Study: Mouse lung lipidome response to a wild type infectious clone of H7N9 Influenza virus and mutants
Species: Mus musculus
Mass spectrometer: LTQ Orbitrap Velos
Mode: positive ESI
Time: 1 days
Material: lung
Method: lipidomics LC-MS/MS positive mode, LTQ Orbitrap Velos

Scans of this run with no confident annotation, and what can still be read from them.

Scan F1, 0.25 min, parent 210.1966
intense [40-100%]: 210.1956 [C12H24N3+ precursor]. moderate [10-40%]: 139.1224 [C8H15N2+ (C4H9N lost)]. faint [0-10%]: 109.1009,111.0913 [C6H11N2+ (C6H13N lost)],120.9816,123.1163,138.9922,140.9956,148.9877,152.0323,152.1428,159.0055,165.1380 [C10H17N2+ (C2H7N lost)],165.9917,167.0105,167.1534 [C10H19N2+ (C2H5N lost)],169.0264,169.8716,187.0164,187.8820,193.1683 [C12H21N2+ (NH3 lost)],208.0370.
Annotation: Best ion formula, uncertain: C12H24N3+.

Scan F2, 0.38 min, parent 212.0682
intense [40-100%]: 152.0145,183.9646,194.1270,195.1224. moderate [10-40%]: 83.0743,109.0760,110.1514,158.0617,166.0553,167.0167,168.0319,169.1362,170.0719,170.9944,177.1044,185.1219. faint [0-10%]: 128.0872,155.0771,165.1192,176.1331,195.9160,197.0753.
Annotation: By mass alone: 109.0760 C6H9N2+.

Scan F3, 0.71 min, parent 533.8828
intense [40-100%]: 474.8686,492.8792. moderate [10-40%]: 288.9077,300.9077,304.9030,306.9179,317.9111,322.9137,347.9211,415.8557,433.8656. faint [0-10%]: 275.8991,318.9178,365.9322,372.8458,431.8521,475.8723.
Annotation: Likely inorganic or metal-containing ion.

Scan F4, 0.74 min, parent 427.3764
intense [40-100%]: 101.0593 [C5H9O2+],111.0435 [C6H7O2+],129.0540 [C6H9O3+]. faint [0-10%]: 108.9652,180.1319,183.8530,203.2547,214.2254,269.2101 [C16H29O3+],298.0464,312.7449.
Annotation: Likely formula C26H50O4 ([M+H]+, ion C26H51O4+). Likely class: Fatty Acyls.
Ranked candidates for C26H50O4 [M+H]+: bis(8-methylnonyl) hexanedioate, CC(C)CCCCCCCOC(=O)CCCCC(=O)OCCCCCCCC(C)C, p=0.21; didecyl hexanedioate, CCCCCCCCCCOC(=O)CCCCC(=O)OCCCCCCCCCC, p=0.08; bis(5-methyl-2-propan-2-ylhexyl) hexanedioate, CC(C)CCC(COC(=O)CCCCC(=O)OCC(CCC(C)C)C(C)C)C(C)C, p=0.03; something else, p=0.68

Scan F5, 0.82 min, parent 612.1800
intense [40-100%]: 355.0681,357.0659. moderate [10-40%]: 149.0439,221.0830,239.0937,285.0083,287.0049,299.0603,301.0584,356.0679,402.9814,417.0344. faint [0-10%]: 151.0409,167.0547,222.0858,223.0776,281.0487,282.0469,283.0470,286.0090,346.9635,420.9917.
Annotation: Likely siloxane background ion. This scan alone may not settle the call.

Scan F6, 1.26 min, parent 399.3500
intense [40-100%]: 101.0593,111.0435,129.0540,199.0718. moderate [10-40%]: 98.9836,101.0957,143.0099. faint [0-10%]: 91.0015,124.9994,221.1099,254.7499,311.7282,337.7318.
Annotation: By mass alone: 101.0957 C6H13O+, 101.0593 C5H9O2+.

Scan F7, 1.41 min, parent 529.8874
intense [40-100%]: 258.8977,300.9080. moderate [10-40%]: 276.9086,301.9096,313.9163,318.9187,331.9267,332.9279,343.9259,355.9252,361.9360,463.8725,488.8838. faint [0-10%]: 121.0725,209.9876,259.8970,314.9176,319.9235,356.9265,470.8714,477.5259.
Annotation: Likely inorganic or metal-containing ion.

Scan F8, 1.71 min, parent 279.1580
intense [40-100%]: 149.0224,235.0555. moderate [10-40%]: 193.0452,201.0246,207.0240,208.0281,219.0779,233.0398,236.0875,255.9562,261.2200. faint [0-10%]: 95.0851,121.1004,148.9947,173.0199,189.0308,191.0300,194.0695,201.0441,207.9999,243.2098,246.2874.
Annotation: Best ion formula, uncertain: C16H23O4+. This scan alone may not settle the call.

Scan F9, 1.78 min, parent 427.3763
intense [40-100%]: 101.0593 [C5H9O2+],111.0437 [C6H7O2+],129.0541 [C6H9O3+]. faint [0-10%]: 107.9423,147.0643 [C6H11O4+],243.9173,269.2105 [C16H29O3+],292.0364,404.0492.
Annotation: Likely formula C26H50O4 ([M+H]+, ion C26H51O4+).
Ranked candidates for C26H50O4 [M+H]+: bis(8-methylnonyl) hexanedioate, CC(C)CCCCCCCOC(=O)CCCCC(=O)OCCCCCCCC(C)C, p=0.21; didecyl hexanedioate, CCCCCCCCCCOC(=O)CCCCC(=O)OCCCCCCCCCC, p=0.08; bis(5-methyl-2-propan-2-ylhexyl) hexanedioate, CC(C)CCC(COC(=O)CCCCC(=O)OCC(CCC(C)C)C(C)C)C(C)C, p=0.03; something else, p=0.68

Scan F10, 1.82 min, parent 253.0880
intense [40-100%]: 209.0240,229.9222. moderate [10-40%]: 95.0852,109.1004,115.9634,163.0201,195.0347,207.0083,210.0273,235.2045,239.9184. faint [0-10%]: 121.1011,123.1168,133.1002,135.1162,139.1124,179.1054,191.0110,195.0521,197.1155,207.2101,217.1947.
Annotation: By mass alone: 135.1162 C10H15+, 133.1002 C10H13+, 123.1168 C9H15+, 121.1011 C9H13+, 109.1004 C8H13+, 95.0852 C7H11+.

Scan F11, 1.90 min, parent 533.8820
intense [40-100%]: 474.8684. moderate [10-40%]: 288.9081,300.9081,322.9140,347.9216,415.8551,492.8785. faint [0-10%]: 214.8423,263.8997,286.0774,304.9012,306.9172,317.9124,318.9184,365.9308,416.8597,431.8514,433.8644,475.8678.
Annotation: Likely inorganic or metal-containing ion.

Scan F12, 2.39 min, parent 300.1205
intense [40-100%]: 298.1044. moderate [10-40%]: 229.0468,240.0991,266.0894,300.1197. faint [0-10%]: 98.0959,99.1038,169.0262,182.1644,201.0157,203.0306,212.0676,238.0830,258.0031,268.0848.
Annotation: Mass differences fit C2H4O2 to 240.0991. By mass alone: 98.0959 C6H12N+.

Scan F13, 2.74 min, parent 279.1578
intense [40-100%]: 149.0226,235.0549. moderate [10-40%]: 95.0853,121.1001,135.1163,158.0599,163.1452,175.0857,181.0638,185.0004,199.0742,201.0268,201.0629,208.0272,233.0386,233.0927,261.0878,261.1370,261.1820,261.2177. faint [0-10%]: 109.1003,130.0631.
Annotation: Likely formula C16H22O4 ([M+H]+, ion C16H23O4+).

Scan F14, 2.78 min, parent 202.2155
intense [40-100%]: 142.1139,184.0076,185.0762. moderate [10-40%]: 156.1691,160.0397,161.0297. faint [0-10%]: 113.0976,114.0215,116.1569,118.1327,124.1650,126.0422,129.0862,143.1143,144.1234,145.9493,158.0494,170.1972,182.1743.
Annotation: Best ion formula, uncertain: C12H28NO+. Much of the strong signal is not assigned to this ion.

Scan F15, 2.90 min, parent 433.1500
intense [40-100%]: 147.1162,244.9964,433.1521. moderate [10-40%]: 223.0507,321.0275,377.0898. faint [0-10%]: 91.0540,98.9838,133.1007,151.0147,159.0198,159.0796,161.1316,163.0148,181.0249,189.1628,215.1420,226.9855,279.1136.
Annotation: Mass differences fit C4H8 to 377.0898. By mass alone: 161.1316 C12H17+, 147.1162 C11H15+.

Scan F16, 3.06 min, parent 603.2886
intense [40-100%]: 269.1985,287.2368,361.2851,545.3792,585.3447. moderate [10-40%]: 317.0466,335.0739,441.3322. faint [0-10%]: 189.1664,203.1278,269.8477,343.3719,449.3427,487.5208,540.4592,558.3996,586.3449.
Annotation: Best ion formula, uncertain: C29H48O11P+. This scan alone may not settle the call. Much of the strong signal is not assigned to this ion.

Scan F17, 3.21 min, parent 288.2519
intense [40-100%]: 106.0858 [C4H12NO2+],227.1993 [C14H27O2+ (C2H7NO lost)]. moderate [10-40%]: 288.2523 [C16H34NO3+ precursor]. faint [0-10%]: 270.2414 [C16H32NO2+ (H2O lost)].
Annotation: [M+H]+ of C16H33NO3; probably Lauryl diethanolamide, CCCCCCCCCCCC(=O)N(CCO)CCO or a near isomer.
Ranked candidates for C16H33NO3 [M+H]+: Lauryl diethanolamide, CCCCCCCCCCCC(=O)N(CCO)CCO, p=0.43; something else, p=0.57

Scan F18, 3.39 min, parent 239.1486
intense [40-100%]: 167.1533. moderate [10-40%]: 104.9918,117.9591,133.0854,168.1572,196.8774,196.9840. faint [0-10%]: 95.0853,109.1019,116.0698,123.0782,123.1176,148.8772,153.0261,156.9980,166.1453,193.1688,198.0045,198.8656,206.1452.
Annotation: Ion formula C10H23O6+; adduct and structure open. This scan alone may not settle the call.

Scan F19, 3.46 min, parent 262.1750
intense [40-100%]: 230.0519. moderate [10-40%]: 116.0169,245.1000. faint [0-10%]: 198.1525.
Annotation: Best ion formula, uncertain: C11H24N3O4+. This scan alone may not settle the call. Much of the strong signal is not assigned to this ion.

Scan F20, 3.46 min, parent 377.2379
intense [40-100%]: 377.2377 [C16H33N4O6+ precursor]. moderate [10-40%]: 116.0702 [C5H10NO2+],187.1432 [C9H19N2O2+],313.1857 [C14H25N4O4+ (C2H8O2 lost)],345.2119 [C15H29N4O5+ (CH4O lost)]. faint [0-10%]: 136.9395,155.1171 [C8H15N2O+],213.1219,237.1699 [C11H25O5+],245.1485 [C11H21N2O4+],281.1595 [C13H21N4O3+ (C3H12O3 lost)],360.2114 [C16H30N3O6+ (NH3 lost)].
Annotation: Tentatively COC(=O)NCCCNCCCCN(CCCNC(=O)OC)C(=O)OC (C16H32N4O6, [M+H]+).
Ranked candidates for C16H32N4O6 [M+H]+: COC(=O)NCCCNCCCCN(CCCNC(=O)OC)C(=O)OC, p=0.70; something else, p=0.30

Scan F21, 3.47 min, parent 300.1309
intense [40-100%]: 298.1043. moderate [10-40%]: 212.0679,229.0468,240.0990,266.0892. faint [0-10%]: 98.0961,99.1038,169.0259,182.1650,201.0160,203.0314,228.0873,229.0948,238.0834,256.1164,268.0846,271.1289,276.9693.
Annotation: Best ion formula, uncertain: C11H23KN3O4+. Another ion of the same compound would help confirm this.

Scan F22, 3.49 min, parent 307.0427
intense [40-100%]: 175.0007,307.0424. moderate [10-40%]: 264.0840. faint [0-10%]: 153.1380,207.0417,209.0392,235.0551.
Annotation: Mass differences fit C5H8O4 to 175.0007.
